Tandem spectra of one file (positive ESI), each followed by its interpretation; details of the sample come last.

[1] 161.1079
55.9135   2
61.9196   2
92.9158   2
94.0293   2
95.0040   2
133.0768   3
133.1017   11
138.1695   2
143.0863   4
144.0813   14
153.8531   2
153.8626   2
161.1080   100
Precursor loses NH3 to 144.0813, C2H4 to 133.0768. Fragments with one fitting formula: 144.0813 C10H10N+, 133.1017 C10H13+. Collision energy 20.

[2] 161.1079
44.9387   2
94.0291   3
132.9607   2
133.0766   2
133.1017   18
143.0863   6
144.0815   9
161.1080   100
Precursor loses NH3 to 144.0815, C2H4 to 133.0766. Fragments with one fitting formula: 144.0815 C10H10N+, 133.1017 C10H13+, 133.0766 C8H9N2+. Collision energy 20.

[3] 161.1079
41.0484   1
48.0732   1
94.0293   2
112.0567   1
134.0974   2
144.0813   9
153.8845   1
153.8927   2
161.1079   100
Ion C10H13N2+, likely [M+H]+ of C10H12N2; structure open. This scan alone may not settle the call. Confidence 0.79. Collision energy 20.
Ranked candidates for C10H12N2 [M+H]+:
- Anatabine, C1=CCC(c2cccnc2)NC1: 15%
- Tryptamine, NCCc1c[nH]c2ccccc12: 12%
- NC1c2cnccc2CC12CC2: 6%
- 4,12-diazatricyclo[7.2.1.02,7]dodeca-2(7),3,5-triene, c1cc2c(cn1)C1CCC(C2)N1: 4%
- 6,12-diazatricyclo[7.2.1.02,7]dodeca-2(7),3,5-triene, c1cnc2c(c1)C1CCC(C2)N1: 3%
- other: 60%

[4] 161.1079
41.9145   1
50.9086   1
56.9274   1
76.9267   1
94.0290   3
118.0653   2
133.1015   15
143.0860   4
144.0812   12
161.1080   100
Precursor loses NH3 to 144.0812. Fragments with one fitting formula: 144.0812 C10H10N+, 133.1015 C10H13+, 118.0653 C8H8N+. Collision energy 20.

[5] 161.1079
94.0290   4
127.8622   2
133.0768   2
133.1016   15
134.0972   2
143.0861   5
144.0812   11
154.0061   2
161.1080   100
Precursor loses NH3 to 144.0812, HCN to 134.0972, C2H4 to 133.0768. Fragments with one fitting formula: 144.0812 C10H10N+, 134.0972 C9H12N+, 133.1016 C10H13+. Collision energy 20.

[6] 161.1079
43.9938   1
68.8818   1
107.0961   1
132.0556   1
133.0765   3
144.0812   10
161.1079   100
Ion C10H13N2+, likely [M+H]+ of C10H12N2; structure open. This scan alone may not settle the call. Confidence 0.83. Collision energy 20.
Ranked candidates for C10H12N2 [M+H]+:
- Anatabine, C1=CCC(c2cccnc2)NC1: 15%
- Tryptamine, NCCc1c[nH]c2ccccc12: 3%
- NC1c2cnccc2CC12CC2: 3%
- 5,7-dimethyl-1H-isoindol-1-amine, Cc1cc(C)c2c(c1)C=NC2N: 3%
- other: 76%

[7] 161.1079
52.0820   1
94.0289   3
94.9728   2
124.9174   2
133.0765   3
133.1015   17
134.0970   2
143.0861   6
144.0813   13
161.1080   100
Precursor loses NH3 to 144.0813, HCN to 134.0970, C2H4 to 133.0765. Fragments with one fitting formula: 144.0813 C10H10N+, 133.1015 C10H13+, 133.0765 C8H9N2+. Collision energy 20.

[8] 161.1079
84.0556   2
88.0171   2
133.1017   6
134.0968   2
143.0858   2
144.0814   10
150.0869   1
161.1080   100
Precursor loses NH3 to 144.0814, HCN to 134.0968. Fragments with one fitting formula: 144.0814 C10H10N+, 134.0968 C9H12N+, 133.1017 C10H13+. Collision energy 20.

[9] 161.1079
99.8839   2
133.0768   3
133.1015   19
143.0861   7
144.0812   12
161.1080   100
Precursor loses NH3 to 144.0812, C2H4 to 133.0768. Fragments with one fitting formula: 144.0812 C10H10N+, 133.1015 C10H13+, 133.0768 C8H9N2+. Collision energy 20.

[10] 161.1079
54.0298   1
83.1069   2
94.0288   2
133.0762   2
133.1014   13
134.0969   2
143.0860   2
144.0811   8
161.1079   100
Precursor loses NH3 to 144.0811, HCN to 134.0969, C2H4 to 133.0762. Fragments with one fitting formula: 144.0811 C10H10N+, 134.0969 C9H12N+, 133.1014 C10H13+. Collision energy 20.

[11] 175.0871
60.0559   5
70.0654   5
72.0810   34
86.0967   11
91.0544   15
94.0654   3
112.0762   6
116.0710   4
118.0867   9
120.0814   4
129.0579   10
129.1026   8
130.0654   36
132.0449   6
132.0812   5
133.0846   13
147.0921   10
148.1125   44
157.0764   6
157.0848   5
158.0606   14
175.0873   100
Precursor loses NH3 to 158.0606, H2O to 157.0764, CO to 147.0921, CH3NO to 130.0654. Fragments with one fitting formula: 147.0921 C9H11N2+, 130.0654 C9H8N+, 91.0544 C7H7+. Collision energy 30.

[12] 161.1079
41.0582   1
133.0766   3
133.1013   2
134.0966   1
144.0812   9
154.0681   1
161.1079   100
Fragment formulas: 144.0812 C10H10N+, 134.0966 C9H12N+, 133.0766 C8H9N2+. Ion C10H13N2+, likely [M+H]+ of C10H12N2; structure open. Confidence 0.88. Collision energy 20.
Ranked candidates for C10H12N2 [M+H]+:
- Anatabine, C1=CCC(c2cccnc2)NC1: 27%
- Tryptamine, NCCc1c[nH]c2ccccc12: 11%
- NC1c2cnccc2CC12CC2: 9%
- 4,12-diazatricyclo[7.2.1.02,7]dodeca-2(7),3,5-triene, c1cc2c(cn1)C1CCC(C2)N1: 6%
- other: 47%

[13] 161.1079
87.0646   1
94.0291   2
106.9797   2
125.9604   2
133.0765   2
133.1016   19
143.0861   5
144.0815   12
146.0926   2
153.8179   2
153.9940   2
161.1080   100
Precursor loses NH3 to 144.0815. Fragments with one fitting formula: 144.0815 C10H10N+, 133.1016 C10H13+, 133.0765 C8H9N2+. Collision energy 20.

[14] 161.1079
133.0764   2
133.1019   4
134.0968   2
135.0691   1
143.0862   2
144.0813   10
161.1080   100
Precursor loses NH3 to 144.0813, HCN to 134.0968, C2H4 to 133.0764. Fragments with one fitting formula: 144.0813 C10H10N+, 133.1019 C10H13+, 133.0764 C8H9N2+. Collision energy 20.

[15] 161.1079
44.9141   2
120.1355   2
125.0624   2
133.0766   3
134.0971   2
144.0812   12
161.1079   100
Fragment formulas: 144.0812 C10H10N+, 134.0971 C9H12N+, 133.0766 C8H9N2+. Ion C10H13N2+, likely [M+H]+ of C10H12N2; structure open. Confidence 0.87. Collision energy 20.
Ranked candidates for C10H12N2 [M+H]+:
- Anatabine, C1=CCC(c2cccnc2)NC1: 18%
- Tryptamine, NCCc1c[nH]c2ccccc12: 4%
- NC1c2cnccc2CC12CC2: 3%
- 5,7-dimethyl-1H-isoindol-1-amine, Cc1cc(C)c2c(c1)C=NC2N: 3%
- other: 72%

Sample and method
Sample origin: Bacteroides uniformis
Acquired on: Thermo Orbitrap Exploris 480
Preparation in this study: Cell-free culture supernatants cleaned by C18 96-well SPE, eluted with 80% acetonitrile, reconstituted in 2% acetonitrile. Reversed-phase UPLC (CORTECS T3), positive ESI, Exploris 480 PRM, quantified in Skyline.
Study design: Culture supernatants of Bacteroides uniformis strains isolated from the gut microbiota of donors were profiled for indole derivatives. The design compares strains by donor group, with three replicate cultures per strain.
This injection: material: culture supernatant; strain: strain A6; medium: tryptic soy broth; sample source: Human gut bacteria
Dataset: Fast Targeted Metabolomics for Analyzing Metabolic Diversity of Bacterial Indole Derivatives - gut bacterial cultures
